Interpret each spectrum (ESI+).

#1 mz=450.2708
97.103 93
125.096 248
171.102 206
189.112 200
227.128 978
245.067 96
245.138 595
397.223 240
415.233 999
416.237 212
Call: Best ion formula, uncertain: C21H40NO9+. Retention 251 s.
Fragment ions: m/z 125.096 C8H13O+; m/z 171.102 C9H15O3+; m/z 189.112 C9H17O4+; m/z 227.128 C12H19O4+; m/z 245.138 C12H21O5+; m/z 415.233 C21H35O8+ (loss of H2O + NH3)

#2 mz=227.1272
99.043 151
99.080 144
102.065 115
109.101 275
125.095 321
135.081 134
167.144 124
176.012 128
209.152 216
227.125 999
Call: Fragments with one fitting formula: 109.101 C8H13+, 99.080 C6H11O+, 99.043 C5H7O2+. Retention 252 s.

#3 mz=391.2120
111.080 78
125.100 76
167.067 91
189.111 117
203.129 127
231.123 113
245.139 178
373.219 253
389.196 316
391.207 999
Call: Fragments with one fitting formula: 111.080 C7H11O+. Retention 226 s.

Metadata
Source: Homo sapiens
Mass spectrometer: maXis
Preparation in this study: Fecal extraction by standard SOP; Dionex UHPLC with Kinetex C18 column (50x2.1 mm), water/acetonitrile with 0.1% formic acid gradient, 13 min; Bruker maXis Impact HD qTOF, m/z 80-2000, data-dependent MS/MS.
Material: feces
Dataset: Danone fermentation study
Accession: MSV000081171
